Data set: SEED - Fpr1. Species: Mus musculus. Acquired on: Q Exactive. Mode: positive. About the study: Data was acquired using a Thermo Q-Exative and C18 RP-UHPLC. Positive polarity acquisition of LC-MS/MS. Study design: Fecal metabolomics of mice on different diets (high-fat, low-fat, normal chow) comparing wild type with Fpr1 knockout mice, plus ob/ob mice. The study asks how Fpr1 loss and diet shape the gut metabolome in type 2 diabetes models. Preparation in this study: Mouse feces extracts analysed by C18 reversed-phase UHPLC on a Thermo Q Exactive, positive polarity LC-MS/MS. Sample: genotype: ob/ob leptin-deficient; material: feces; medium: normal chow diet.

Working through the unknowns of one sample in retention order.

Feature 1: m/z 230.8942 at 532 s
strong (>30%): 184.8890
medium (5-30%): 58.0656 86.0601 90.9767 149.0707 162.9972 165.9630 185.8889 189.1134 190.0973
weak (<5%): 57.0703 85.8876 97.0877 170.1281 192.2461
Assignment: Mass differences fit CH2O2 to 184.8890.

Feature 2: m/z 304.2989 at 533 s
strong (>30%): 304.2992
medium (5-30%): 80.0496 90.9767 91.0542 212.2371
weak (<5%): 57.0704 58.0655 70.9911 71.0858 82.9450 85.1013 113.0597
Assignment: Peaks explained: 91.0542 C7H7+, 80.0496 C5H6N+. [M]+ of C21H38N; a weak lead is Benzododecinium, CCCCCCCCCCCC[N+](C)(C)Cc1ccccc1 or something close to it. (p = 0.52).
Ranked candidates for C21H38N [M]+: Benzododecinium, CCCCCCCCCCCC[N+](C)(C)Cc1ccccc1, p=0.52; Cetylpyridinium, CCCCCCCCCCCCCCCC[n+]1ccccc1, p=0.10; something else, p=0.38

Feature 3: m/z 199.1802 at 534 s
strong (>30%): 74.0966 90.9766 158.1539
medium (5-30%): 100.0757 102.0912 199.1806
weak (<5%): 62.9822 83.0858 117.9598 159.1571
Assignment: Fragment formulas: 158.1539 C9H20NO+, 100.0757 C5H10NO+, 74.0966 C4H12N+. Ion formula probably C11H23N2O+. (p = 0.89)

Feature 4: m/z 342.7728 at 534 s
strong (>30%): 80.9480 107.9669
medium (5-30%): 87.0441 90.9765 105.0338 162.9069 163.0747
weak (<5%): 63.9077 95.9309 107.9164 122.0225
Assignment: Reads as inorganic or metal-containing ion. (p = 0.80)

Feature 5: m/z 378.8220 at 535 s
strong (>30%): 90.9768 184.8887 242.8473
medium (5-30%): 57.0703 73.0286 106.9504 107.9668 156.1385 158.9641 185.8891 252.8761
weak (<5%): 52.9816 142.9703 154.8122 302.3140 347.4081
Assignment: Reads as inorganic or metal-containing ion. (p = 0.80)

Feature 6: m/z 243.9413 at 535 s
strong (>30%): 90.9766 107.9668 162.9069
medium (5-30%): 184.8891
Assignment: Reads as inorganic or metal-containing ion. (p = 0.80)

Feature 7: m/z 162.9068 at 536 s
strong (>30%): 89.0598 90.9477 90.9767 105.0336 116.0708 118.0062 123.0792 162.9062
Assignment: Reads as inorganic or metal-containing ion. A better scan would help confirm this. (p = 0.77)

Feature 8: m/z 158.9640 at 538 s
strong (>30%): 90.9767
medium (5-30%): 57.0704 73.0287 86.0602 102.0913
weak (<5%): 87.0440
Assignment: Reads as inorganic or metal-containing ion. A better scan would help confirm this. (p = 0.78)

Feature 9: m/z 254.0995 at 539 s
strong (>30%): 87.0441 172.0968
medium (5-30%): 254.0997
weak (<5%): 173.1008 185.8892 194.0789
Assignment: Tentatively 2-[acetyl(2-acetyloxyethyl)amino]ethyl acetate, CC(=O)OCCN(CCOC(C)=O)C(C)=O (C10H17NO5, [M+Na]+). (p = 0.65).
Ranked candidates for C10H17NO5 [M+Na]+: 2-[acetyl(2-acetyloxyethyl)amino]ethyl acetate, CC(=O)OCCN(CCOC(C)=O)C(C)=O, p=0.65; something else, p=0.35

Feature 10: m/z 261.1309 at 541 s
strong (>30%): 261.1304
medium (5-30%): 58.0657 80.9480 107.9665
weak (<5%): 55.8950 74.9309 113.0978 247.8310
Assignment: Ion formula probably C10H22NaO6+. This ion alone may not settle the call.

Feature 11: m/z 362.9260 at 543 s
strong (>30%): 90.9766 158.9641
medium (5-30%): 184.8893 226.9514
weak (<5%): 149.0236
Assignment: Reads as salt cluster ion (C5H5O10Na6+). (p = 0.94)

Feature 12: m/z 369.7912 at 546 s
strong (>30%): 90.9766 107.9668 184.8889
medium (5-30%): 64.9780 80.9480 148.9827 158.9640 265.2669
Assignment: Reads as inorganic or metal-containing ion. (p = 0.80)

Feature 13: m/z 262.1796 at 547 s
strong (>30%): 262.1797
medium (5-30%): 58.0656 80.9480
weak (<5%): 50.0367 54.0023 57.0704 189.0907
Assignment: The ion is C16H24NO2+. A better scan would help confirm this. (p = 0.93).
Ranked candidates for C16H25NO3 [M+H-H2O]+: Axomadol, COc1cccc(C2(O)CC(O)CCC2CN(C)C)c1, p=0.30; something else, p=0.70

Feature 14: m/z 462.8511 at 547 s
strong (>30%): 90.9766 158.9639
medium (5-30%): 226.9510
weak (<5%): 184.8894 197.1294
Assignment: Reads as salt cluster ion (C4H8O10Cl2Na6K+). (p = 0.87)

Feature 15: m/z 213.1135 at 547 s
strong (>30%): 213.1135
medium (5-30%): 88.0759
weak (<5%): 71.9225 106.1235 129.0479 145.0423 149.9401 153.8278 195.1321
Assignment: Ion formula probably C12H13N4+. A better scan would help confirm this.
